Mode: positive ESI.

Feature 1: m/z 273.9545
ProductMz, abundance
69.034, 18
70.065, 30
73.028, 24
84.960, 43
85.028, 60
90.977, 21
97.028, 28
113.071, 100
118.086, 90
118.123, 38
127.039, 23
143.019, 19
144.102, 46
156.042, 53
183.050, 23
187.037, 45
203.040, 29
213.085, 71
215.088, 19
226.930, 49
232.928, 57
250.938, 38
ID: Fragments with one fitting formula: 73.028 C3H5O2+, 70.065 C4H8N+, 69.034 C4H5O+. No formula scored well. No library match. Retention 0.3 min.

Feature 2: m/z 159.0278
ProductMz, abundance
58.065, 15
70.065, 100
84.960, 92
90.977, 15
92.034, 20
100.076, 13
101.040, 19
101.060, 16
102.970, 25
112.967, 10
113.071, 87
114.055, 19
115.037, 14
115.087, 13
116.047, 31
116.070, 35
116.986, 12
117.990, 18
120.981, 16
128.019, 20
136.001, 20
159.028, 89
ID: Precursor loses CO2 to 115.037. No formula scored well. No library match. Retention 0.3 min.

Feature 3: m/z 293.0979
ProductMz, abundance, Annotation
86.060, 4, C4H8NO+
86.096, 7, C5H12N+
88.039, 8, C3H6NO2+
114.055, 7, C5H8NO2+ loss of C5H9NO6
132.065, 52, C5H10NO3+ loss of C5H7NO5
132.102, 5, C6H14NO2+ loss of C4H3NO6
144.102, 3, 
160.060, 100, C6H10NO4+ (piece *CCN(CC(=O)O)CC(=O)O)
160.133, 22, 
161.065, 4, 
230.138, 13, 
258.133, 12, 
276.144, 23, 
293.097, 15, C10H17N2O8+ precursor
ID: Likely EDTA, O=C(O)CN(CCN(CC(=O)O)CC(=O)O)CC(=O)O (C10H16N2O8, [M+H]+). Likely class: Carboxylic acids and derivatives. Confidence 0.86. Retention 0.4 min.
Candidates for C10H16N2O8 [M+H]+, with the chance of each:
- EDTA, O=C(O)CN(CCN(CC(=O)O)CC(=O)O)CC(=O)O (86%)
- other (14%)

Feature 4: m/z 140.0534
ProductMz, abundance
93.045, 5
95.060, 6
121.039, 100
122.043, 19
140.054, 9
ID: C6H7N2O2+; most likely C6H6N2O2 as [M+H]+. No structure assigned. What was isolated is the M+1 isotope of that ion. Confidence 0.91. Retention 0.4 min.

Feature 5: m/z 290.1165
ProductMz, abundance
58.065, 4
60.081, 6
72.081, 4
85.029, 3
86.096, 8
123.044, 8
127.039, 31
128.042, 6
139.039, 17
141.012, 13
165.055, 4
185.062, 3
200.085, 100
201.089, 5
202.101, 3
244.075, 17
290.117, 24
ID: Precursor loses C2H6O to 244.075. Formula candidates: C11H20N3O4S+ (score 0.57, explains 89%). The first would be C11H19N3O4S as [M+H]+. Under C11H20N3O4S+: fragment formulas: 244.075 C9H14N3O3S+, 200.085 C8H14N3OS+, 141.012 C5H5N2OS+, 139.039 C7H7O3+, 127.039 C6H7O3+, 123.044 C7H7O2+, 86.096 C5H12N+, 60.081 C3H10N+, 58.065 C3H8N+. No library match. Retention 0.5 min.

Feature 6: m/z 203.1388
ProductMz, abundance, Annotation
62.060, 7, C2H8NO+ loss of C7H11NO2
72.044, 15, C3H6NO+ loss of C6H13NO2
86.060, 14, C4H8NO+ loss of C5H11NO2
86.096, 100, C5H12N+ loss of C4H7NO3
88.039, 8, C3H6NO2+ loss of C6H13NO
101.060, 10, C5H9O2+ loss of C4H10N2O
102.091, 11, C5H12NO+ loss of C4H7NO2
111.044, 11, C6H7O2+ loss of C3H12N2O
112.076, 7, C6H10NO+ loss of C3H9NO2
114.055, 11, C5H8NO2+ loss of C4H11NO
125.096, 6, C8H13O+ loss of CH6N2O2
128.071, 7, C6H10NO2+ loss of C3H9NO
129.055, 11, C6H9O3+ loss of C3H10N2
132.102, 23, C6H14NO2+ loss of C3H5NO
138.055, 6, 
140.070, 7, C7H10NO2+ loss of C2H9NO
157.133, 14, C8H17N2O+ loss of CH2O2
158.117, 13, C8H16NO2+ loss of CH3NO
168.065, 8, 
171.063, 49, 
186.076, 7, 
203.140, 10, C9H19N2O3+ precursor
ID: C9H19N2O3+; most likely C9H18N2O3 as [M+H]+. No structure assigned. Confidence 0.90. Retention 0.5 min.
Candidates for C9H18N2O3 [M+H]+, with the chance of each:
- H-Beta-Ala-Leu-OH, CC(C)CC(NC(=O)CCN)C(=O)O (8%)
- Ala-Ile, CCC(C)C(NC(=O)C(C)N)C(=O)O (4%)
- other (88%)

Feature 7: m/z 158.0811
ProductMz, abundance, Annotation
69.070, 21, C5H9+ loss of C2H3NO3
70.065, 40, C4H8N+ loss of C3H4O3
71.049, 29, C4H7O+ loss of C3H5NO2
95.049, 20, C6H7O+ loss of CH5NO2
95.085, 33, 
97.008, 20, 
97.028, 35, C5H5O2+ loss of C2H7NO
97.065, 100, C6H9O+ loss of CH3NO2
99.044, 25, C5H7O2+ loss of C2H5NO
106.992, 26, 
111.080, 31, 
112.076, 47, C6H10NO+ loss of CH2O2
113.060, 41, C6H9O2+ loss of CH3NO
113.071, 30, 
122.060, 32, C7H8NO+ loss of 2 H2O
125.002, 96, 
125.023, 17, 
126.044, 60, 
139.075, 30, 
140.070, 61, C7H10NO2+ loss of H2O
141.091, 40, 
158.081, 49, C7H12NO3+ precursor
ID: C7H12NO3+; most likely C7H11NO3 as [M+H]+. No structure assigned. Confidence 0.71. Retention 0.5 min.
Candidates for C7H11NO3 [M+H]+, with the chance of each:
- N-acetylproline, CC(=O)N1CCCC1C(=O)O (6%)
- 2-acetamidopent-2-enoic acid, CCC=C(NC(C)=O)C(=O)O (4%)
- other (90%)

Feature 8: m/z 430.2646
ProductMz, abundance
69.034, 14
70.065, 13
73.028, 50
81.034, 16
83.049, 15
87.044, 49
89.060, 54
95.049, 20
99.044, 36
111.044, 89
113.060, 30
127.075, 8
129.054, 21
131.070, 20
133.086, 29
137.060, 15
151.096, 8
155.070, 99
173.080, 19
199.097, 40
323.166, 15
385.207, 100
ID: Precursor loses C2H7N to 385.207. Formula candidates: C18H40NO10+ (score 0.50, explains 97%). Under C18H40NO10+: fragment formulas: 385.207 C16H33O10+, 199.097 C10H15O4+, 173.080 C8H13O4+, 155.070 C8H11O3+, 151.096 C6H15O4+, 137.060 C8H9O2+, 133.086 C6H13O3+, 131.070 C6H11O3+, 129.054 C6H9O3+, 127.075 C7H11O2+, 113.060 C6H9O2+, 111.044 C6H7O2+, 99.044 C5H7O2+, 95.049 C6H7O+, 89.060 C4H9O2+, 87.044 C4H7O2+, 83.049 C5H7O+, 81.034 C5H5O+, 73.028 C3H5O2+, 69.034 C4H5O+. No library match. Retention 0.6 min.

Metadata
Source given for the study: built environment
Mass spectrometer: Q Exactive
This injection: setting: research building; surface location: floor_by_exit; material: linoleum surface swab; method: C18 positive ESI Q Exactive Plus; extract: 50% ethanol
Dataset: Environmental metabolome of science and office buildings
